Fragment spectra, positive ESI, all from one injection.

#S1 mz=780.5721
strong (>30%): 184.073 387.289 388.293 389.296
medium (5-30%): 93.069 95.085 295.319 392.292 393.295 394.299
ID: Low-mass fragments fit 95.085 C7H11+, 93.069 C7H9+. Observed at 58.6 min.

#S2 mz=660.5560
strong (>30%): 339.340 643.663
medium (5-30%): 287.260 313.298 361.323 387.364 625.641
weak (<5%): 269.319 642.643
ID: Ion formula C41H74NO5+; adduct and structure open. This scan alone may not settle the call. Some main peaks are unassigned, so the spectrum may be mixed. Observed at 58.8 min.

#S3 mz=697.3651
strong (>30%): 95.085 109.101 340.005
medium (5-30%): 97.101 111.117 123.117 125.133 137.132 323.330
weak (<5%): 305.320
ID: Low-mass fragments fit 137.132 C10H17+, 123.117 C9H15+, 111.117 C8H15+, 109.101 C8H13+, 97.101 C7H13+, 95.085 C7H11+. Observed at 58.9 min.

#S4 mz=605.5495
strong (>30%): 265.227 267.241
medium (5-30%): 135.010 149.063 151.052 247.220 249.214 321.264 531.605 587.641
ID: Ion formula C39H73O4+; adduct and structure open. This scan alone may not settle the call. Some main peaks are unassigned, so the spectrum may be mixed. Observed at 58.9 min.

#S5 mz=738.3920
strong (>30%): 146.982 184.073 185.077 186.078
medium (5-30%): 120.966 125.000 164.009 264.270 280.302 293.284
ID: Unknown. Observed at 58.9 min.

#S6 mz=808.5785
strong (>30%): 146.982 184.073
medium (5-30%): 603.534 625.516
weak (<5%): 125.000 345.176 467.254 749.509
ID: Ion formula probably C44H84NNaO8P+. Class: Glycerophospholipids. This scan alone may not settle the call. Confidence 0.68. Observed at 59.0 min.
Peaks:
  m/z 749.509 C41H75NaO8P+ loss of C3H9N
  m/z 146.982 C2H5NaO4P+

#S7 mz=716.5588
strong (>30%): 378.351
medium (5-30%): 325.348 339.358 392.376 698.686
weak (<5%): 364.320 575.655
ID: Ion formula C40H79NO7P+; adduct and structure open. This scan alone may not settle the call. Observed at 59.5 min.

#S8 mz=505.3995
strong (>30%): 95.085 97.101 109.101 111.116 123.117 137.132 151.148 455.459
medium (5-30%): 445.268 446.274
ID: Ion formula probably C30H53N2O4+. Confidence 0.70. Observed at 59.7 min.
Peaks:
  m/z 151.148 C11H19+
  m/z 137.132 C10H17+
  m/z 123.117 C9H15+
  m/z 111.116 C8H15+
  m/z 109.101 C8H13+
  m/z 97.101 C7H13+
  m/z 95.085 C7H11+

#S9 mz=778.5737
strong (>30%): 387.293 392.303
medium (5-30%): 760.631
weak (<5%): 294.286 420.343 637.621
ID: Ion formula C45H81NO7P+; adduct and structure open. This scan alone may not settle the call. Observed at 59.8 min.

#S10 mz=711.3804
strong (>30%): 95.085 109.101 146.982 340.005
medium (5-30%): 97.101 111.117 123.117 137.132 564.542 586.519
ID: Low-mass fragments fit 137.132 C10H17+, 123.117 C9H15+, 111.117 C8H15+, 109.101 C8H13+, 97.101 C7H13+, 95.085 C7H11+. Observed at 60.5 min.

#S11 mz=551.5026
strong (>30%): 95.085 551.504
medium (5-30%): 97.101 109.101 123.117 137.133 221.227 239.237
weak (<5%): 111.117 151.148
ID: Ion formula C35H67O4+; adduct and structure open. Confidence 1.00. Observed at 60.6 min.
Peaks:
  m/z 551.504 C35H67O4+ precursor
  m/z 239.237 C16H31O+
  m/z 221.227 C16H29+
  m/z 151.148 C11H19+
  m/z 137.133 C10H17+
  m/z 123.117 C9H15+
  m/z 111.117 C8H15+
  m/z 109.101 C8H13+
  m/z 97.101 C7H13+
  m/z 95.085 C7H11+

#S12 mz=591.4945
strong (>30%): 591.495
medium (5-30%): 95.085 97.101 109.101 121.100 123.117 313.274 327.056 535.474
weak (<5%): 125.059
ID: Low-mass fragments fit 125.059 C7H9O2+, 123.117 C9H15+, 121.100 C9H13+, 109.101 C8H13+, 97.101 C7H13+, 95.085 C7H11+. Candidate ion formulas, none certain: C32H67N2O7+ (55% of fragment height). Observed at 60.7 min.

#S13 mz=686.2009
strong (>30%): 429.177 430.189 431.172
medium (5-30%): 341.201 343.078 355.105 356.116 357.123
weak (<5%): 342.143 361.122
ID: Reads as siloxane background ion. This scan alone may not settle the call. Confidence 0.93. Observed at 60.9 min.

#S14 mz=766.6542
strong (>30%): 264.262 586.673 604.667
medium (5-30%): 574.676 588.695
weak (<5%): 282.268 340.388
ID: Ion formula probably C46H88NO7+. Some main peaks are unassigned, so the spectrum may be mixed. Observed at 60.9 min.

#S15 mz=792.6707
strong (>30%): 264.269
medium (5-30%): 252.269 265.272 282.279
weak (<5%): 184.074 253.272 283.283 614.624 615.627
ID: Tentatively the lipid HexCer 42:2;O2 (C48H91NO8, [M+H-H2O]+). Confidence 0.70. Observed at 61.0 min.
Peaks:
  m/z 282.279 C18H36NO+
  m/z 264.269 C18H34N+
  m/z 252.269 C17H34N+

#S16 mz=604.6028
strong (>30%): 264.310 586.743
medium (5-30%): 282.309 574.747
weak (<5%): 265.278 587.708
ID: Ion formula C40H78NO2+; adduct and structure open. This scan alone may not settle the call. Some main peaks are unassigned, so the spectrum may be mixed. Observed at 61.0 min.

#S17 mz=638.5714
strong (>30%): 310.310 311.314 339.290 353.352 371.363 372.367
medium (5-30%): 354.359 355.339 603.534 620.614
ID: Ion formula probably C39H76NO5+. Observed at 61.2 min.

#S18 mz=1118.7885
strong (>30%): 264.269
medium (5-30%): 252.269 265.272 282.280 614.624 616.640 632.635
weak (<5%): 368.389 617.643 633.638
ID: [M+H-H2O]+ of C60H113NO18; a weak lead is CCCCCCCCCCCCCC=CC(O)C(COC1OC(CO)C(OC2OC(CO)C(OC3OC(CO)C(O)C(O)C3O)C(O)C2O)C(O)C1O)NC(=O)CCCCCCCCCCCCCCCCCCCCCCC or something close to it. Confidence 0.53. Observed at 61.2 min.
Candidates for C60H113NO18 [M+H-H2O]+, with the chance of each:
  CCCCCCCCCCCCCC=CC(O)C(COC1OC(CO)C(OC2OC(CO)C(OC3OC(CO)C(O)C(O)C3O)C(O)C2O)C(O)C1O)NC(=O)CCCCCCCCCCCCCCCCCCCCCCC: 0.25
  CCCCCCCCCCCCCC=CC(O)C(COC1OC(CO)C(O)C(OC2OC(CO)C(O)C(O)C2O)C1OC1OC(CO)C(O)C(O)C1O)NC(=O)CCCCCCCCCCCCCCCCCCCCCCC: 0.07
  CCCCCCCCCCCCCC=CC(O)C(COC1OC(COC2OC(CO)C(OC3OC(CO)C(O)C(O)C3O)C(O)C2O)C(O)C(O)C1O)NC(=O)CCCCCCCCCCCCCCCCCCCCCCC: 0.06
  iGb3Cer d18:1/24:0, CCCCCCCCCCCCCC=CC(O)C(COC1OC(CO)C(OC2OC(CO)C(O)C(OC3OC(CO)C(O)C(O)C3O)C2O)C(O)C1O)NC(=O)CCCCCCCCCCCCCCCCCCCCCCC: 0.06
  not listed: 0.56
Peaks:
  m/z 632.635 C42H82NO2+
  m/z 616.640 C42H82NO+
  m/z 282.280 C18H36NO+
  m/z 264.269 C18H34N+
  m/z 252.269 C17H34N+

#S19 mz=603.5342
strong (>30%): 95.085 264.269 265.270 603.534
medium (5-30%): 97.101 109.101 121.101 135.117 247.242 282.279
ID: Low-mass fragments fit 135.117 C10H15+, 121.101 C9H13+, 109.101 C8H13+, 97.101 C7H13+, 95.085 C7H11+. Observed at 61.3 min.

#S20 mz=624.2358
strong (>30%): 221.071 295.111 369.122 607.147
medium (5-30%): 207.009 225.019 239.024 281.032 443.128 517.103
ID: Reads as siloxane background ion. This scan alone may not settle the call. Confidence 0.93. Observed at 61.4 min.

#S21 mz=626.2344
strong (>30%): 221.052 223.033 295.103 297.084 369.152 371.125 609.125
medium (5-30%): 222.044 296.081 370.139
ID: Reads as siloxane background ion. This scan alone may not settle the call. Confidence 0.93. Observed at 61.4 min.

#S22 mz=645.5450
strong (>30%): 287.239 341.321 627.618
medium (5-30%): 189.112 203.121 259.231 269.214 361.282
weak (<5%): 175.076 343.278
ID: Ion formula probably C41H73O5+. Observed at 61.4 min.

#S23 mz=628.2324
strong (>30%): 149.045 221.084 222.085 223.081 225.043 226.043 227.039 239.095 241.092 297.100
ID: Not annotated. Observed at 61.5 min.

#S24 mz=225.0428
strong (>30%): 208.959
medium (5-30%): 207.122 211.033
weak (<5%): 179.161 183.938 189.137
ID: Reads as siloxane background ion. This scan alone may not settle the call. Confidence 0.93. Observed at 61.6 min.

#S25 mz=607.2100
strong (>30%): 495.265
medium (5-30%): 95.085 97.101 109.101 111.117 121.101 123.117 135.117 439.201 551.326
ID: Low-mass fragments fit 135.117 C10H15+, 123.117 C9H15+, 121.101 C9H13+, 111.117 C8H15+, 109.101 C8H13+, 97.101 C7H13+, 95.085 C7H11+. Observed at 61.6 min.

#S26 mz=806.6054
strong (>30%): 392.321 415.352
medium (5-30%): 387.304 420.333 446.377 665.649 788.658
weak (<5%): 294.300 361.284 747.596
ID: Ion formula probably C47H85NO7P+. This scan alone may not settle the call. Confidence 0.75. Observed at 61.7 min.
Peaks:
  m/z 665.649 C46H83NO+•
  m/z 446.377 C25H53NO3P+

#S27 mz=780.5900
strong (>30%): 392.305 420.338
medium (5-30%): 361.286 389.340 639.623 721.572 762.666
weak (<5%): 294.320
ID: Ion formula probably C45H83NO7P+. Confidence 0.77. Observed at 61.8 min.
Peaks:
  m/z 389.340 C26H45O2+
  m/z 361.286 C20H42O3P+

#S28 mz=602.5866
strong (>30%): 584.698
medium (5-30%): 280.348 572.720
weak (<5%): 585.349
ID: Ion formula C40H76NO2+; adduct and structure open. This scan alone may not settle the call. Some main peaks are unassigned, so the spectrum may be mixed. Observed at 61.8 min.

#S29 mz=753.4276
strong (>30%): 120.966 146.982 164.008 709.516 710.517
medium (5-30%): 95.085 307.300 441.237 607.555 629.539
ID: Low-mass fragments fit 95.085 C7H11+. Observed at 61.9 min.

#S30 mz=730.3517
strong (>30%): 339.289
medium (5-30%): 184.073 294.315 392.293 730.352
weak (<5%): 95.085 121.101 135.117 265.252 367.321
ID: Candidate ion formulas, none certain: C49H48NO5+ (100% of fragment height). Observed at 61.9 min.

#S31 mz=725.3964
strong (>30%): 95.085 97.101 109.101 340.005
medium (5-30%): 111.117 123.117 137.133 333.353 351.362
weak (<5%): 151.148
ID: Low-mass fragments fit 137.133 C10H17+, 123.117 C9H15+, 111.117 C8H15+, 109.101 C8H13+, 97.101 C7H13+, 95.085 C7H11+. Observed at 62.0 min.

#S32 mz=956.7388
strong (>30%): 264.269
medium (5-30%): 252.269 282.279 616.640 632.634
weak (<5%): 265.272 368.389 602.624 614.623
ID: Tentatively the lipid Hex2Cer 42:1;O2 (C54H103NO13, [M+H-H2O]+). Confidence 0.67. Observed at 62.1 min.
Peaks:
  m/z 632.634 C42H82NO2+
  m/z 616.640 C42H82NO+
  m/z 282.279 C18H36NO+
  m/z 264.269 C18H34N+
  m/z 252.269 C17H34N+

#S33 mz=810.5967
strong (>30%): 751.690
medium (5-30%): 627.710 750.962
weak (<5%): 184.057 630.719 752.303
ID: Ion formula C44H86NNaO8P+; adduct and structure open. This scan alone may not settle the call. Some main peaks are unassigned, so the spectrum may be mixed. Observed at 62.4 min.

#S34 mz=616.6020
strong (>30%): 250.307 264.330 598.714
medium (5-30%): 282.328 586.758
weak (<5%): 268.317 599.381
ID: Ion formula C41H78NO2+; adduct and structure open. This scan alone may not settle the call. Some main peaks are unassigned, so the spectrum may be mixed. Observed at 62.5 min.

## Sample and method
Organism: Homo sapiens
Mass spectrometer: LTQ Orbitrap Velos
Study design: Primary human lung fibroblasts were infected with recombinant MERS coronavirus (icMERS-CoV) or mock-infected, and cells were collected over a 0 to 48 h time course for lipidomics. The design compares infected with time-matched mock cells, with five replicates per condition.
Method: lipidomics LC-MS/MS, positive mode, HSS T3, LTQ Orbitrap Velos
Time: 24 h
Material: primary lung fibroblasts
Treatment: mock infection (no virus)
Project: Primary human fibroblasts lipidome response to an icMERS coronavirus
